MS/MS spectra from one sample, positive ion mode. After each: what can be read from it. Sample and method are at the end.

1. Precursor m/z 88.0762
(70.066,350) (C4H8N+ (H2O lost))
(71.050,9)
(72.045,133) (C3H6NO+ (CH4 lost))
(72.081,20)
(72.999,9)
(88.076,999) (C4H10NO+ precursor)
Call: Likely formula C4H9NO ([M+H]+, ion C4H10NO+). RT = 163 s

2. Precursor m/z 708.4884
(57.071,335) (C4H9+)
(59.050,121) (C3H7O+)
(73.029,35)
(73.065,40)
(87.045,214) (C4H7O2+)
(89.060,999) (C4H9O2+)
(103.076,44) (C5H11O2+)
(118.078,29)
(119.049,25)
(119.086,27)
(121.065,225) (C8H9O+)
(131.070,58) (C6H11O3+)
(133.086,465) (C6H13O3+)
(135.080,26)
(147.080,105) (C10H11O+)
(149.096,56) (C10H13O+)
(163.112,26)
(165.091,84) (C10H13O2+)
(177.112,108) (C8H17O4+)
(209.117,24)
(221.139,27)
(233.190,221) (C16H25O+)
(277.216,234) (C18H29O2+)
(278.220,24)
(321.243,37)
(579.334,25)
(691.461,204)
(708.488,505) (C36H70NO12+ precursor)
Call: Tentatively Octoxynol-11, CC(C)(C)CC(C)(C)c1ccc(OCCOCCOCCOCCOCCOCCOCCOCCOCCOCCOCCO)cc1 (C36H66O12, [M+NH4]+). Class: Benzene and substituted derivatives. RT = 164 s.
Structure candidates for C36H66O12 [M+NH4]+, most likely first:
  Octoxynol-11, CC(C)(C)CC(C)(C)c1ccc(OCCOCCOCCOCCOCCOCCOCCOCCOCCOCCOCCO)cc1: 0.64
  CCCCCCCCc1ccc(OCCOCCOCCOCCOCCOCCOCCOCCOCCOCCOCCO)cc1: 0.03
  something else: 0.33

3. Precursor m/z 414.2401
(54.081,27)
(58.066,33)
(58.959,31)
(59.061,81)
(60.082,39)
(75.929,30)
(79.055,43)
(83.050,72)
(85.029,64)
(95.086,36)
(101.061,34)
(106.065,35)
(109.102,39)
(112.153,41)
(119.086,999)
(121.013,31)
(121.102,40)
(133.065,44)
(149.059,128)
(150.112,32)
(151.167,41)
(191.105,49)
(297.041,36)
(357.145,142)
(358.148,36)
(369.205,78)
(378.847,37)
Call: By mass alone: 119.086 C9H11+, 85.029 C4H5O2+, 83.050 C5H7O+. No confident formula. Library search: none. RT = 165 s

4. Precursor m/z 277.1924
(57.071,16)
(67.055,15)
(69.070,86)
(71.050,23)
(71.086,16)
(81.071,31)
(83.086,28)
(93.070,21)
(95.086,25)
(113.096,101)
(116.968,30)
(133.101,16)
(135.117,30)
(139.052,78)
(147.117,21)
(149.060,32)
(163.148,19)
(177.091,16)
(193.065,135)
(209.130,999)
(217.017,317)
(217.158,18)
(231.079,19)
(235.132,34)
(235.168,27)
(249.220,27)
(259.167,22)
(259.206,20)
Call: Mass differences fit C5H8 to 209.130. By mass alone: 113.096 C7H13O+, 69.070 C5H9+. No confident formula. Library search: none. RT = 165 s

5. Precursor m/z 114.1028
(55.019,62)
(55.055,38)
(56.050,16)
(57.071,15)
(58.066,55) (C3H8N+ (C2H4N2 lost))
(69.071,14)
(70.066,54) (C4H8N+ (CH4N2 lost))
(71.061,999) (C3H7N2+ (C2H5N lost))
(72.045,88)
(72.081,161) (C4H10N+ (CH2N2 lost))
(73.065,12)
(79.055,14)
(81.058,11)
(83.086,19)
(87.045,47)
(88.937,86)
(92.019,19)
(92.024,14)
(95.086,12)
(96.081,206)
(97.065,12)
(97.084,18)
(98.097,28)
(114.103,576) (C5H12N3+ precursor)
Call: Likely formula C5H11N3 ([M+H]+, ion C5H12N3+). RT = 165 s

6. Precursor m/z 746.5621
(55.055,71) (C4H7+)
(57.071,243) (C4H9+)
(59.050,999) (C3H7O+)
(73.029,28)
(83.086,71) (C6H11+)
(87.045,64) (C4H7O2+)
(87.081,142) (C5H11O+)
(89.060,373) (C4H9O2+)
(92.019,21)
(101.060,65) (C5H9O2+)
(101.096,243) (C6H13O+)
(103.076,352) (C5H11O2+)
(115.112,113) (C7H15O+)
(117.091,19)
(131.107,54) (C7H15O2+)
(133.086,80) (C6H13O3+)
(145.122,120) (C8H17O2+)
(147.101,48) (C7H15O3+)
(159.138,493) (C9H19O2+)
(161.117,51) (C8H17O3+)
(173.154,48) (C10H21O2+)
(189.149,32)
(203.164,166) (C11H23O3+)
(217.180,132) (C12H25O3+)
(221.174,19)
(513.073,21)
(729.526,19)
(746.562,302) (C37H80NO13+ precursor)
Call: Likely formula C37H76O13 ([M+NH4]+, ion C37H80NO13+). Class: Organooxygen compounds. RT = 166 s

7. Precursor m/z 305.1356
(51.927,16)
(54.955,17)
(57.070,17) (C4H9+)
(81.070,26) (C6H9+)
(85.065,21) (C5H9O+)
(91.055,148) (C7H7+)
(92.022,37)
(100.028,19)
(102.936,18)
(109.101,34) (C8H13+)
(113.060,164) (C6H9O2+)
(114.063,22)
(119.085,46) (C9H11+)
(157.101,20) (C12H13+)
(161.096,27) (C11H13O+)
(208.897,18)
(246.913,22)
(273.184,126)
(297.865,22)
(305.135,999) (C15H22NaO5+ precursor)
Call: Likely formula C15H22O5 ([M+Na]+, ion C15H22NaO5+). RT = 167 s.
Structure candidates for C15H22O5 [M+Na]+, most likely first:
  Octyl gallate, CCCCCCCCOC(=O)c1cc(O)c(O)c(O)c1: 0.11
  something else: 0.89

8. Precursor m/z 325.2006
(69.070,18)
(81.070,20)
(83.086,15)
(95.086,18)
(109.101,22)
(123.117,13)
(133.065,24)
(135.044,15)
(149.059,43) (C9H9O2+)
(153.054,21)
(161.096,31)
(167.070,36)
(203.107,18)
(209.117,14)
(223.132,999) (C13H19O3+)
(224.136,55)
(265.143,155)
(282.279,123)
(283.154,75) (C15H23O5+ (C3H6 lost))
(293.211,27)
Call: Best ion formula, uncertain: C18H29O5+. The call may need more than this one scan. RT = 167 s

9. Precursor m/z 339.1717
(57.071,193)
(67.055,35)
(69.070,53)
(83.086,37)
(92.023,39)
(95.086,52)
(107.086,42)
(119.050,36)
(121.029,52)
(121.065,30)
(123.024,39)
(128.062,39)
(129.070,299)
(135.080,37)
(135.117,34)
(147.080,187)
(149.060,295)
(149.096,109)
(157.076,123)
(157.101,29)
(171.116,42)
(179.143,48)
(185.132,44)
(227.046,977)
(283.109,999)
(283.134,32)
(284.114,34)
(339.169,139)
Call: By mass alone: 149.096 C10H13O+, 129.070 C10H9+, 95.086 C7H11+, 69.070 C5H9+. No confident formula. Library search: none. RT = 167 s

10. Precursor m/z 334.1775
(67.055,18)
(80.027,27)
(81.070,82) (C6H9+)
(95.086,22)
(115.039,39)
(120.057,999) (C5H11ClN+)
(123.117,178) (C9H15+)
(146.073,31)
(334.177,335) (C16H29ClNO4+ precursor)
Call: Likely formula C16H28ClNO4 ([M+H]+, ion C16H29ClNO4+). RT = 167 s.
Structure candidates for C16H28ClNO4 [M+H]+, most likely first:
  CC1(C)CC(OC(=O)CCCC(=O)O)CC(C)(C)N1CCCl (in silico): 0.14
  something else: 0.86

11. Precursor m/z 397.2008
(57.034,19)
(67.055,31)
(69.034,56) (C4H5O+)
(81.034,15)
(83.050,71) (C5H7O+)
(85.029,65) (C4H5O2+)
(91.054,35)
(95.050,73) (C6H7O+)
(101.024,99) (C4H5O3+)
(105.070,21)
(107.086,276) (C8H11+)
(111.044,49) (C6H7O2+)
(113.060,22)
(119.086,999) (C9H11+)
(120.089,30)
(129.054,39)
(133.065,172) (C9H9O+)
(133.101,33)
(135.080,356) (C9H11O+)
(145.101,35)
(149.096,40)
(157.101,27)
(161.095,19)
(171.116,24)
(199.112,34)
(207.101,157) (C12H15O3+)
(263.127,104)
(397.200,110) (C24H29O5+ precursor)
Call: Best ion formula, uncertain: C24H29O5+. RT = 169 s

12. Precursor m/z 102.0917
(53.003,344)
(58.066,292) (C3H8N+ (C2H4O lost))
(59.050,999) (C3H7O+ (C2H5N lost))
(60.045,289) (C2H6NO+ (C3H6 lost))
(60.053,99)
(60.081,39)
(61.029,586)
(67.990,46)
(72.081,115) (C4H10N+ (CH2O lost))
(74.097,743) (C4H12N+ (CO lost))
(84.081,43) (C5H10N+ (H2O lost))
(84.089,63)
(92.019,39)
(102.092,145) (C5H12NO+ precursor)
Call: Best ion formula, uncertain: C5H12NO+. RT = 169 s

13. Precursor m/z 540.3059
(60.034,19)
(60.082,22)
(67.055,31)
(71.074,22)
(81.070,29)
(83.050,64) (C5H7O+)
(86.097,242) (C5H12N+)
(91.055,29)
(92.023,31)
(93.070,35)
(95.086,36)
(104.107,999) (C5H14NO+)
(107.086,12)
(109.101,11)
(119.086,52) (C9H11+)
(120.089,23)
(121.101,10)
(146.981,262) (C2H5NaO4P+)
(335.259,58) (C21H35O3+)
(357.240,11)
(481.232,530) (C23H39NaO7P+ (C3H9N lost))
(482.236,62)
(494.217,67)
(495.221,22)
(540.306,560) (C26H48NNaO7P+ precursor)
Call: Likely formula C26H48NO7P ([M+Na]+, ion C26H48NNaO7P+). RT = 169 s

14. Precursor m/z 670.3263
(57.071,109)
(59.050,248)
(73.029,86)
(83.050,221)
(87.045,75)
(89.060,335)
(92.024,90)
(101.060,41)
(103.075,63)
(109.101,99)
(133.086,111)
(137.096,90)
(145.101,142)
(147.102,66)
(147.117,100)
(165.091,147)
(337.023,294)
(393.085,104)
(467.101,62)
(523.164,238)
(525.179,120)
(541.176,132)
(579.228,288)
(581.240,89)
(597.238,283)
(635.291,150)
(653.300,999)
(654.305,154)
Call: Mass differences fit H2O + NH3 to 635.291. By mass alone: 147.102 C7H15O3+, 145.101 C11H13+, 137.096 C9H13O+, 133.086 C6H13O3+, 109.101 C8H13+, 103.075 C5H11O2+, 89.060 C4H9O2+, 87.045 C4H7O2+, 83.050 C5H7O+, 73.029 C3H5O2+. Commonly read as 89.060 (polyethylene glycol unit), though other structures fit. No confident formula. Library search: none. RT = 169 s

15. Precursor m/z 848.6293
(59.050,999) (C3H7O+)
(69.071,28)
(73.029,77) (C3H5O2+)
(83.086,20)
(87.044,64) (C4H7O2+)
(87.081,118) (C5H11O+)
(89.060,335) (C4H9O2+)
(92.023,75)
(101.060,33)
(101.096,183) (C6H13O+)
(103.076,324) (C5H11O2+)
(115.112,141) (C7H15O+)
(116.968,134)
(117.091,23)
(131.107,32)
(133.086,97) (C6H13O3+)
(143.106,21)
(145.122,64) (C8H17O2+)
(147.102,63) (C7H15O3+)
(159.138,501) (C9H19O2+)
(161.117,39)
(173.154,29)
(177.112,23)
(195.036,238)
(203.164,76) (C11H23O3+)
(217.180,142) (C12H25O3+)
(219.160,21)
(848.622,282)
Call: Likely formula C42H86O15 ([M+NH4]+, ion C42H90NO15+). Class: Organooxygen compounds. RT = 169 s

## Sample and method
Organism or sample type: Homo sapiens
Instrument: Q-Exactive MS
Study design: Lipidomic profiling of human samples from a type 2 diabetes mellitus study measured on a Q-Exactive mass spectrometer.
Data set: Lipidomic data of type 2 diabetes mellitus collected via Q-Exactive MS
Tags: metabolomics
Accession: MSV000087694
